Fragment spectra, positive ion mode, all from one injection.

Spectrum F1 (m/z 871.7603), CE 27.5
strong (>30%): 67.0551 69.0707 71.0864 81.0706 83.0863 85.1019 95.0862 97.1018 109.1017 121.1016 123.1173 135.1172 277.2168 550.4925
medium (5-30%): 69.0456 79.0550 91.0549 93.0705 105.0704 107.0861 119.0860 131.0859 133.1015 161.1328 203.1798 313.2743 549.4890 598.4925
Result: Tentative composition C55H100NO6+. Eluted at 19.5 min.

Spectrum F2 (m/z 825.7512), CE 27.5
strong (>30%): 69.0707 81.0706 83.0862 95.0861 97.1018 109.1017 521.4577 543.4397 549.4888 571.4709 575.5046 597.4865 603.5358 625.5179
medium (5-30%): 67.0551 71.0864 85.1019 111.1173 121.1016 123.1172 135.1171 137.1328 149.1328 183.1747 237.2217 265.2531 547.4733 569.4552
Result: By mass alone: 111.1173 C8H15+, 109.1017 C8H13+, 97.1018 C7H13+, 95.0861 C7H11+, 85.1019 C6H13+, 83.0862 C6H11+, 81.0706 C6H9+, 71.0864 C5H11+, 69.0707 C5H9+, 67.0551 C5H7+. The spectrum may be mixed. Eluted at 19.4 min.

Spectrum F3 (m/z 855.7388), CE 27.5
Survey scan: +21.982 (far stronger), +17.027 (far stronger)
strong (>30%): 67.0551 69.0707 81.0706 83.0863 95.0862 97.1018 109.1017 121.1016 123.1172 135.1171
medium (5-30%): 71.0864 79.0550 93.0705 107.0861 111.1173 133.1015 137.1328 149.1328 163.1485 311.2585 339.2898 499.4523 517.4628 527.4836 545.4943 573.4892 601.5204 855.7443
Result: By mass alone: 163.1485 C12H19+, 133.1015 C10H13+, 111.1173 C8H15+, 109.1017 C8H13+, 107.0861 C8H11+, 97.1018 C7H13+, 95.0862 C7H11+, 93.0705 C7H9+, 83.0863 C6H11+, 81.0706 C6H9+, 79.0550 C6H7+, 71.0864 C5H11+, 69.0707 C5H9+, 67.0551 C5H7+. Eluted at 19.4 min.

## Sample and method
Species: Homo sapiens
Instrument: Thermo Q Exactive Orbitrap
This injection: material: adipose tissue; clinical group: healthy; extract: hexane phase (neutral lipids); chromatography: Reversed phase; Thermo Accucore C18 (150 x 2.1mm,2.6um); extraction phase: HEX
Title: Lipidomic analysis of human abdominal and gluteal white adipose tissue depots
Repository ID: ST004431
